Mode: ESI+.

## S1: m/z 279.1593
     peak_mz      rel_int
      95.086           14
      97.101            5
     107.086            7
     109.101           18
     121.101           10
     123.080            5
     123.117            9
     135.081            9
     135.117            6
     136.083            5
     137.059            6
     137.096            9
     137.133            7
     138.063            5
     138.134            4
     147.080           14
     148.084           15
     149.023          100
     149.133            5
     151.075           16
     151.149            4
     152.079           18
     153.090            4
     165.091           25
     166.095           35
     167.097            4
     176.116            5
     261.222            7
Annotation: Likely formula C16H22O4 ([M+H]+, ion C16H23O4+). Class: Benzene and substituted derivatives. tR 22.7 min.
Fragment ions: m/z 95.086 C7H11+; m/z 97.101 C7H13+; m/z 107.086 C8H11+; m/z 109.101 C8H13+; m/z 121.101 C9H13+; m/z 123.080 C8H11O+; m/z 123.117 C9H15+; m/z 135.081 C9H11O+; m/z 135.117 C10H15+; m/z 137.059 C8H9O2+; m/z 137.096 C9H13O+; m/z 137.133 C10H17+; m/z 147.080 C10H11O+; m/z 149.023 C8H5O3+; m/z 149.133 C11H17+; m/z 151.075 C9H11O2+; m/z 151.149 C11H19+; m/z 165.091 C10H13O2+
Structure candidates for C16H22O4 [M+H]+, most likely first: Dibutyl phthalate, CCCCOC(=O)c1ccccc1C(=O)OCCCC, p=20%; Diisobutyl phthalate, CC(C)COC(=O)c1ccccc1C(=O)OCC(C)C, p=11%; MEHP, CCCCC(CC)COC(=O)c1ccccc1C(=O)O, p=6%; Octyl hydrogen phthalate, CCCCCCCCOC(=O)c1ccccc1C(=O)O, p=4%; none of these, p=59%

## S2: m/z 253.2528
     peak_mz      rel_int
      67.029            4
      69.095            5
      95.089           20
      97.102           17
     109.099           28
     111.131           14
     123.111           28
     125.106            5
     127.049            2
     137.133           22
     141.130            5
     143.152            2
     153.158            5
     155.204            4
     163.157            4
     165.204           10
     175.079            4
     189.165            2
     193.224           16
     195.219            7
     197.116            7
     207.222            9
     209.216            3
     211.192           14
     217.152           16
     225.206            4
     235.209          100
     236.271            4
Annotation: Composition C17H33O+; not identified further. This scan alone may not settle the call. Some main peaks are unassigned, so the spectrum may be mixed. tR 22.7 min.

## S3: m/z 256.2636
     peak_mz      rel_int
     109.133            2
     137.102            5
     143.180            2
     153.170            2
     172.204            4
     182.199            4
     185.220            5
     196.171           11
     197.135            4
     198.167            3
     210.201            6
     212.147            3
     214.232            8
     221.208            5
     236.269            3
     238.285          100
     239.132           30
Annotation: Ion formula probably C16H34NO+. This scan alone may not settle the call. tR 22.7 min.

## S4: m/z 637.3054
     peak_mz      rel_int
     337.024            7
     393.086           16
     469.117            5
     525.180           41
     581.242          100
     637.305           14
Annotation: Ion formula probably C33H51O8P2+. This ion alone may not settle the call. tR 22.9 min.
Fragment ions: m/z 393.086 C15H23O8P2+; m/z 469.117 C21H27O8P2+; m/z 525.180 C25H35O8P2+; m/z 581.242 C29H43O8P2+ (loss of C4H8); m/z 637.305 C33H51O8P2+ (precursor)

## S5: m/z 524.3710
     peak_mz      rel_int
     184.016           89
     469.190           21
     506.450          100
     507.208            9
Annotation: Composition C26H55NO7P+; not identified further. This scan alone may not settle the call. Some main peaks are unassigned, so the spectrum may be mixed. tR 23.0 min.

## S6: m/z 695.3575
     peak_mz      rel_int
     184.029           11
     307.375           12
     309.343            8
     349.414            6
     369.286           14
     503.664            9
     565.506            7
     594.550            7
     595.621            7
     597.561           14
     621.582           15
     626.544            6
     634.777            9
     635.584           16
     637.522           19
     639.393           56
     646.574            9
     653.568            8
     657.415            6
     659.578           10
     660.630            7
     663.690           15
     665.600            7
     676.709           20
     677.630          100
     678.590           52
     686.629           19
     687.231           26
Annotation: Ion formula probably C35H57N2O8P2+. This ion alone may not settle the call. Some main peaks are unassigned, so the spectrum may be mixed. tR 23.0 min.

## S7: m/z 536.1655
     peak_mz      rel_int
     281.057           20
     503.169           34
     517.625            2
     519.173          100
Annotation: Likely siloxane background ion. This scan alone may not settle the call. tR 23.0 min.

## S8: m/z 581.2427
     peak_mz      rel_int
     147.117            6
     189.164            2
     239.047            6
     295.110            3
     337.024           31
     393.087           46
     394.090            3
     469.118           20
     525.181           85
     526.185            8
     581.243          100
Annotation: Precursor loses C4H8 to 525.181. By mass alone: 147.117 C11H15+. Formula: undetermined. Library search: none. tR 23.1 min.

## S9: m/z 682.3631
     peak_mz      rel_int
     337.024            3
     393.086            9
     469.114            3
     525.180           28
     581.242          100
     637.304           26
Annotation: Precursor loses C2H7N to 637.304. Ranked ion formulas (unconfirmed): C35H56NO10S+ (100% of fragment height). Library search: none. tR 23.2 min.

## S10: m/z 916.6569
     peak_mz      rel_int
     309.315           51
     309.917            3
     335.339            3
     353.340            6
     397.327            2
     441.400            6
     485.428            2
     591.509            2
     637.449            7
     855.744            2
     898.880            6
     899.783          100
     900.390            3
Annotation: Ion formula probably C46H94NO16+. This scan alone may not settle the call. Some main peaks are unassigned, so the spectrum may be mixed. tR 23.3 min.

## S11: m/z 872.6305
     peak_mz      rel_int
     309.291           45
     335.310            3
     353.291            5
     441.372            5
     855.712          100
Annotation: Composition C44H90NO15+; not identified further. This scan alone may not settle the call. Some main peaks are unassigned, so the spectrum may be mixed. tR 23.4 min.

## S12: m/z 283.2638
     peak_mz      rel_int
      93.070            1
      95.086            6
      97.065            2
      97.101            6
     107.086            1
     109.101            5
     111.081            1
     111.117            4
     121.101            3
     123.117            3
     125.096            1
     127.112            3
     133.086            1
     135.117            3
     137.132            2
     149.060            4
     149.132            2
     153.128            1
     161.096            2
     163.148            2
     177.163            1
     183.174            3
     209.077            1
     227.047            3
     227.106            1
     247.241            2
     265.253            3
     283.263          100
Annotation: Likely formula C18H34O2 ([M+H]+, ion C18H35O2+). tR 23.7 min.
Fragment ions: m/z 93.070 C7H9+; m/z 95.086 C7H11+; m/z 97.065 C6H9O+; m/z 97.101 C7H13+; m/z 107.086 C8H11+; m/z 109.101 C8H13+; m/z 111.081 C7H11O+; m/z 111.117 C8H15+; m/z 121.101 C9H13+; m/z 123.117 C9H15+; m/z 125.096 C8H13O+; m/z 127.112 C8H15O+; m/z 135.117 C10H15+; m/z 137.132 C10H17+; m/z 149.132 C11H17+; m/z 153.128 C10H17O+; m/z 183.174 C12H23O+; m/z 247.241 C18H31+ (loss of 2 H2O); m/z 265.253 C18H33O+ (loss of H2O); m/z 283.263 C18H35O2+ (precursor)

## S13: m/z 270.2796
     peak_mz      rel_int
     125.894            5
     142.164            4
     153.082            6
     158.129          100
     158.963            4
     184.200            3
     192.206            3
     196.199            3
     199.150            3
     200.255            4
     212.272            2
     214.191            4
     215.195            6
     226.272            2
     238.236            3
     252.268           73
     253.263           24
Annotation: Likely formula C17H35NO ([M+H]+, ion C17H36NO+). tR 23.7 min.

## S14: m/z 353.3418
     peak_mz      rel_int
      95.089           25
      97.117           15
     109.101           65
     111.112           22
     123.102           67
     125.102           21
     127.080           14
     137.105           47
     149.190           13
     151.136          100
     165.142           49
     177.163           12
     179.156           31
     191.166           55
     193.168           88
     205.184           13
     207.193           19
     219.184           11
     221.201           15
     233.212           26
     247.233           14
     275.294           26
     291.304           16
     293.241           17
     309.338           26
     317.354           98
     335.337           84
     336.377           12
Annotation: Composition C23H45O2+; not identified further. This scan alone may not settle the call. Some main peaks are unassigned, so the spectrum may be mixed. tR 23.8 min.

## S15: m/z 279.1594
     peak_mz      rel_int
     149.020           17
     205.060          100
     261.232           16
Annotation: Composition C16H23O4+; not identified further. This scan alone may not settle the call. Some main peaks are unassigned, so the spectrum may be mixed. tR 23.8 min.

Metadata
Organism: Homo sapiens
MS platform: LTQ Orbitrap Velos
Preparation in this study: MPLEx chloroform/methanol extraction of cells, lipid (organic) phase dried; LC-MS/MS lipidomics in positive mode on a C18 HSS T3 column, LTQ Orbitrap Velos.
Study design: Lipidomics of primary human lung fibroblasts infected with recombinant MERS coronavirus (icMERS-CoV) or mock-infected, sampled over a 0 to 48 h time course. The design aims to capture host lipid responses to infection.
Material: primary lung fibroblasts
Method: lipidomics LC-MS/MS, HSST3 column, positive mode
Time: 48 h
Treatment: icMERS-CoV infection
Study: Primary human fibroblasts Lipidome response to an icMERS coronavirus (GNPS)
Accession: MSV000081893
